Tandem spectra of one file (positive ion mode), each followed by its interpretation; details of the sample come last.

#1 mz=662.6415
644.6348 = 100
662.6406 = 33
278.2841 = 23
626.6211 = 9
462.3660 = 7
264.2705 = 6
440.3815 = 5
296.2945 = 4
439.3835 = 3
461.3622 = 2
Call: Likely formula C43H83NO3 ([M+H]+, ion C43H84NO3+). This scan alone may not settle the call. (p = 0.74). tR 8.7 min.
Fragment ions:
  278.2841 C19H36N+
  626.6211 C43H80NO+ (loss of 2 H2O)
  644.6348 C43H82NO2+ (loss of H2O)
  662.6406 C43H84NO3+ (precursor)

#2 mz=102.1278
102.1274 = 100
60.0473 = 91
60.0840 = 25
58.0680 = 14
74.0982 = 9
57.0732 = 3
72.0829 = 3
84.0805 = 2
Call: Tentative composition C6H16N+. Much of the strong signal is not assigned to this ion. tR 11.3 min.

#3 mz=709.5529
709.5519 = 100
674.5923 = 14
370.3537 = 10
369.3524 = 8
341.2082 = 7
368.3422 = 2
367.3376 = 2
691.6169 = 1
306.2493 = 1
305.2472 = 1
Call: Composition C47H74NaO3+; not identified further. Another ion of the same compound would help confirm this. tR 9.5 min.

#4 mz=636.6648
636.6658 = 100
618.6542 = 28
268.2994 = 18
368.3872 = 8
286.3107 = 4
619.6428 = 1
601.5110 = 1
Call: Tentatively N-[(2S,3R)-3-hydroxyoctadecan-2-yl]tetracosanamide, CCCCCCCCCCCCCCCCCCCCCCCC(=O)NC(C)C(O)CCCCCCCCCCCCCCC or a related isomer (C42H85NO2, [M+H]+). (p = 0.53). tR 9.4 min.
Structure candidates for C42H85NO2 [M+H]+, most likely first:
  N-[(2S,3R)-3-hydroxyoctadecan-2-yl]tetracosanamide, CCCCCCCCCCCCCCCCCCCCCCCC(=O)NC(C)C(O)CCCCCCCCCCCCCCC, p=53%
  N-(1-hydroxyoctadecan-2-yl)tetracosanamide, CCCCCCCCCCCCCCCCCCCCCCCC(=O)NC(CO)CCCCCCCCCCCCCCCC, p=5%
  something else, p=42%
Fragment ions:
  268.2994 C18H38N+
  286.3107 C18H40NO+
  368.3872 C24H50NO+
  618.6542 C42H84NO+ (loss of H2O)

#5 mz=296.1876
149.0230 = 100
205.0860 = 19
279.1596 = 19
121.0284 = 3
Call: [M+NH4]+ of C16H22O4; probably Dibutyl phthalate, CCCCOC(=O)c1ccccc1C(=O)OCCCC or a near isomer. Class: Benzene and substituted derivatives. (p = 0.90). tR 8.9 min.
Structure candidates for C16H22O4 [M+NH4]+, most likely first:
  Dibutyl phthalate, CCCCOC(=O)c1ccccc1C(=O)OCCCC, p=45%
  Diisobutyl phthalate, CC(C)COC(=O)c1ccccc1C(=O)OCC(C)C, p=3%
  something else, p=52%
Fragment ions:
  149.0230 C8H5O3+
  279.1596 C16H23O4+ (loss of NH3)

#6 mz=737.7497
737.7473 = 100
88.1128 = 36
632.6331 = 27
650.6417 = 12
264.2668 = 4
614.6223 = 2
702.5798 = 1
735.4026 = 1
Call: Fragments with one fitting formula: 88.1128 C5H14N+. Formula candidates: C47H97N2O3+ (score 0.45, explains 53%). tR 9.0 min.

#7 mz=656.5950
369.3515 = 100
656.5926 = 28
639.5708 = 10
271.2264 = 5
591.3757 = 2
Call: Likely formula C43H74O3 ([M+NH4]+, ion C43H78NO3+). Class: Steroids and steroid derivatives. (p = 0.76). tR 9.6 min.
Fragment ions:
  271.2264 C16H31O3+
  369.3515 C27H45+
  639.5708 C43H75O3+ (loss of NH3)
  656.5926 C43H78NO3+ (precursor)

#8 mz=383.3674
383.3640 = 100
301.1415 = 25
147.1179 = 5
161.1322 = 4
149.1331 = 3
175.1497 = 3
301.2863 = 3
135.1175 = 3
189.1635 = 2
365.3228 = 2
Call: Fragments with one fitting formula: 161.1322 C12H17+, 149.1331 C11H17+, 147.1179 C11H15+, 135.1175 C10H15+. tR 11.0 min.

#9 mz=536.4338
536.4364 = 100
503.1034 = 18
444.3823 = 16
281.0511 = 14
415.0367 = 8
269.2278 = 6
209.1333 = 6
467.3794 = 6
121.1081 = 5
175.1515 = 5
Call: Not annotated. tR 9.6 min.

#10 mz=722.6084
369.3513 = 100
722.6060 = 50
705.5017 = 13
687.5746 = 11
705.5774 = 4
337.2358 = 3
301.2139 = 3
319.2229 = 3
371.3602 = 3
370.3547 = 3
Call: Probably CE 20:4;O2, C47H76O4, as [M+NH4]+. (p = 0.87). tR 8.8 min.
Fragment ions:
  369.3513 C27H45+
  687.5746 C47H75O3+ (loss of H2O + NH3)
  722.6060 C47H80NO4+ (precursor)

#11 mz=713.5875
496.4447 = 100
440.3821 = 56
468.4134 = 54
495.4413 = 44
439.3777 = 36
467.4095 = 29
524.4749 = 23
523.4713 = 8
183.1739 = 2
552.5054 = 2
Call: Tentative composition C47H78NaO3+. Another ion of the same compound would help confirm this. Much of the strong signal is not assigned to this ion. tR 9.5 min.

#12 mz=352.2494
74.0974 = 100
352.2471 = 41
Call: Composition C20H34NO4+; not identified further. This scan alone may not settle the call. (p = 0.92). tR 11.3 min.
Fragment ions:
  74.0974 C4H12N+
  352.2471 C20H34NO4+ (precursor)

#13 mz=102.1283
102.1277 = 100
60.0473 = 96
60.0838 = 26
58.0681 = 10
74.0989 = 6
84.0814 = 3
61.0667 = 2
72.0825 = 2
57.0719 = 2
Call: Tentative composition C6H16N+. Much of the strong signal is not assigned to this ion. tR 9.9 min.

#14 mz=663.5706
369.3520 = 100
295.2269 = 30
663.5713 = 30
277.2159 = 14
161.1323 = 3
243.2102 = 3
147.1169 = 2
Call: Likely formula C45H74O3 ([M+H]+, ion C45H75O3+). Class: Steroids and steroid derivatives. (p = 1.00). tR 9.5 min.
Structure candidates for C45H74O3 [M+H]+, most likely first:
  CCCCCc1oc(CCCCCCC(=O)OC2CCC3(C)C(=CCC4C3CCC3(C)C(C(C)CCCC(C)C)CCC43)C2)c(C)c1C, p=14%
  something else, p=86%
Fragment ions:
  277.2159 C18H29O2+
  295.2269 C18H31O3+
  369.3520 C27H45+
  663.5713 C45H75O3+ (precursor)

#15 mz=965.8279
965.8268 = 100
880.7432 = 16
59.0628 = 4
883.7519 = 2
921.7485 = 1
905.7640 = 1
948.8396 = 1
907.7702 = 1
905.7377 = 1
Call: Tentative composition C61H109N2O6+. Another ion of the same compound would help confirm this. (p = 0.82). tR 10.4 min.
Fragment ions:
  880.7432 C56H98NO6+ (loss of C5H11N)
  965.8268 C61H109N2O6+ (precursor)

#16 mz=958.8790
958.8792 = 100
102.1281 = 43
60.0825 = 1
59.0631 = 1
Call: Tentative composition C61H116NO6+. This scan alone may not settle the call. (p = 0.72). tR 10.5 min.

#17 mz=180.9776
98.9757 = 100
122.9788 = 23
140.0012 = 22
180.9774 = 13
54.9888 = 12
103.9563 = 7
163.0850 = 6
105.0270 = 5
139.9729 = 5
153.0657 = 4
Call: Reads as inorganic or metal-containing ion. (p = 0.80). tR 11.6 min.

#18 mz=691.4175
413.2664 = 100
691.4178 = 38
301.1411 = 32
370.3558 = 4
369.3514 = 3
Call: Tentative composition C40H60NaO8+. (p = 0.68). tR 11.8 min.
Fragment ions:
  301.1411 C16H22NaO4+
  691.4178 C40H60NaO8+ (precursor)

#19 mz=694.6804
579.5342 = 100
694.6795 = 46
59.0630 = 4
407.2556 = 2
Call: Reads as inorganic or metal-containing ion. (p = 0.80). tR 8.8 min.

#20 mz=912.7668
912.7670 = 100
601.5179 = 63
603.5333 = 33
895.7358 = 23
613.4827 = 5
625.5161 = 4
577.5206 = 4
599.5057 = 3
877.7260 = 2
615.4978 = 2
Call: Tentative composition C57H102NO7+. tR 9.9 min.
Fragment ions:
  577.5206 C37H69O4+
  599.5057 C39H67O4+
  601.5179 C39H69O4+
  603.5333 C39H71O4+
  613.4827 C39H65O5+
  625.5161 C41H69O4+
  895.7358 C57H99O7+ (loss of NH3)
  912.7670 C57H102NO7+ (precursor)

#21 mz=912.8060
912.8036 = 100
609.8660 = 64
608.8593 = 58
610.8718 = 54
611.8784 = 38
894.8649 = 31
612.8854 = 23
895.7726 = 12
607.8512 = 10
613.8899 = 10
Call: Tentative composition C58H106NO6+. This scan alone may not settle the call. Much of the strong signal is not assigned to this ion. tR 10.5 min.

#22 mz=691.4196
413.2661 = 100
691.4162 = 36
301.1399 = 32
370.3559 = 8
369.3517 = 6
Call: Tentative composition C40H60NaO8+. (p = 0.68). tR 11.5 min.
Fragment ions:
  301.1399 C16H22NaO4+
  369.3517 C27H45+
  691.4162 C40H60NaO8+ (precursor)

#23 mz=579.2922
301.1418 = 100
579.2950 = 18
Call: Tentative composition C32H44NaO8+. This scan alone may not settle the call. (p = 0.89). tR 11.2 min.

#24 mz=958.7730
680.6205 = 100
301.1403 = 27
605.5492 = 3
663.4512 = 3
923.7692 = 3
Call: Tentative composition C56H105NNaO9+. Another ion of the same compound would help confirm this. (p = 0.61). tR 9.4 min.
Fragment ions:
  301.1403 C16H22NaO4+

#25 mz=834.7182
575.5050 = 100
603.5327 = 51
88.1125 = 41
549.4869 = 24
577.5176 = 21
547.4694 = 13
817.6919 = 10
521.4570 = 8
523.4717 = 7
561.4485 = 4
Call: Mass differences fit NH3 to 817.6919. Fragments with one fitting formula: 88.1125 C5H14N+. tR 9.6 min.

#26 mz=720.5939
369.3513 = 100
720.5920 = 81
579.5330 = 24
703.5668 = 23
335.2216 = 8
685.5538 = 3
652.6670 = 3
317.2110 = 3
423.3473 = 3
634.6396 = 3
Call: Tentatively CCCCCC(O)C=CC1C(=O)C=CC1CC=CCCCC(=O)OC1CCC2(C)C(=CCC3C2CCC2(C)C(C(C)CCCC(C)C)CCC32)C1 (C47H74O4, [M+NH4]+). Class: Steroids and steroid derivatives. (p = 0.60). tR 8.9 min.
Structure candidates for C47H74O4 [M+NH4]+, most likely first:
  CCCCCC(O)C=CC1C(=O)C=CC1CC=CCCCC(=O)OC1CCC2(C)C(=CCC3C2CCC2(C)C(C(C)CCCC(C)C)CCC32)C1, p=60%
  something else, p=40%
Fragment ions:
  335.2216 C20H31O4+
  369.3513 C27H45+
  579.5330 C37H71O4+
  703.5668 C47H75O4+ (loss of NH3)
  720.5920 C47H78NO4+ (precursor)

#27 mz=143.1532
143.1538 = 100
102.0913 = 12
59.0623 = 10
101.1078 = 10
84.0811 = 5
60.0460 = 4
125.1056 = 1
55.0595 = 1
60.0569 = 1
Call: Likely formula C8H18N2 ([M+H]+, ion C8H19N2+). tR 11.3 min.

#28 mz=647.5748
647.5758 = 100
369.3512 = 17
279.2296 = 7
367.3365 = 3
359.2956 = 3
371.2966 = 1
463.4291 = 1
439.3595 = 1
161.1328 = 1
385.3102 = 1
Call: A weak lead: CE 18:3, C45H74O2, [M+H]+. (p = 0.52). tR 9.4 min.
Fragment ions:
  161.1328 C12H17+
  359.2956 C24H39O2+
  367.3365 C27H43+
  369.3512 C27H45+
  371.2966 C25H39O2+
  385.3102 C26H41O2+
  439.3595 C30H47O2+
  463.4291 C34H55+
  647.5758 C45H75O2+ (precursor)

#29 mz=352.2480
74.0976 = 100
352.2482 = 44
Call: Composition C20H34NO4+; not identified further. This scan alone may not settle the call. tR 11.8 min.

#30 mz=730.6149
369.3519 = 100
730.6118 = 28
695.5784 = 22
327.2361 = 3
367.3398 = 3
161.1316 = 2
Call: Probably CE 22:6;O, C49H76O3, as [M+NH4]+. (p = 0.85). tR 9.2 min.
Fragment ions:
  369.3519 C27H45+
  695.5784 C49H75O2+ (loss of H2O + NH3)
  730.6118 C49H80NO3+ (precursor)

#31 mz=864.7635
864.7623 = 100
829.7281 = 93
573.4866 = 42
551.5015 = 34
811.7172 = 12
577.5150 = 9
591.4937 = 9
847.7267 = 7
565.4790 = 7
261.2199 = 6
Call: Likely formula C53H98O7 ([M+NH4]+, ion C53H102NO7+). Class: Glycerolipids. (p = 0.81). tR 9.3 min.
Fragment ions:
  261.2199 C18H29O+
  551.5015 C35H67O4+
  565.4790 C35H65O5+
  577.5150 C37H69O4+
  811.7172 C53H95O5+ (loss of 2 H2O + NH3)
  829.7281 C53H97O6+ (loss of H2O + NH3)
  864.7623 C53H102NO7+ (precursor)

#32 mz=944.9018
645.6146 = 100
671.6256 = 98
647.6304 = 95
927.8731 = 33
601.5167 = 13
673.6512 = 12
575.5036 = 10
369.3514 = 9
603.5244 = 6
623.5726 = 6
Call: Tentative composition C61H118NO5+. tR 11.6 min.
Fragment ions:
  369.3514 C27H45+
  575.5036 C37H67O4+
  645.6146 C43H81O3+
  647.6304 C43H83O3+
  673.6512 C45H85O3+
  927.8731 C61H115O5+ (loss of NH3)

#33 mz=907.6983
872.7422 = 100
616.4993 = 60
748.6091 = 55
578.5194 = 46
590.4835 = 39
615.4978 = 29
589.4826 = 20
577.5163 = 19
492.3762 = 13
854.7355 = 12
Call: Composition C55H96NaO8+; not identified further. Another ion of the same compound would help confirm this. tR 8.9 min.

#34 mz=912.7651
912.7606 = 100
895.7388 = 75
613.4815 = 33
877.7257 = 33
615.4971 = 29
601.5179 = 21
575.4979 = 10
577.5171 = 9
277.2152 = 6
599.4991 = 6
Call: Tentative composition C57H102NO7+. tR 9.3 min.
Fragment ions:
  277.2152 C18H29O2+
  577.5171 C37H69O4+
  599.4991 C39H67O4+
  601.5179 C39H69O4+
  613.4815 C39H65O5+
  615.4971 C39H67O5+
  877.7257 C57H97O6+ (loss of H2O + NH3)
  895.7388 C57H99O7+ (loss of NH3)
  912.7606 C57H102NO7+ (precursor)

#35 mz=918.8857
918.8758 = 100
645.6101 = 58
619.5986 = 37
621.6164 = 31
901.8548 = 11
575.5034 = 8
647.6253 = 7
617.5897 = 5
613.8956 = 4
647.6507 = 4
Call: Mass differences fit NH3 to 901.8548. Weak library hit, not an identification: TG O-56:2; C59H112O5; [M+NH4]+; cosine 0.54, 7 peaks. tR 11.6 min.

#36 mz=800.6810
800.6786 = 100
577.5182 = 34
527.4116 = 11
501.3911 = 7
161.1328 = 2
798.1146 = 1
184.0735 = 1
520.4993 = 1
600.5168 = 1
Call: Tentative composition C50H90NO6+. tR 9.7 min.
Fragment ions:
  161.1328 C12H17+
  501.3911 C32H53O4+
  527.4116 C34H55O4+
  577.5182 C37H69O4+
  800.6786 C50H90NO6+ (precursor)

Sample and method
Run details: run type: pooled QC
Study: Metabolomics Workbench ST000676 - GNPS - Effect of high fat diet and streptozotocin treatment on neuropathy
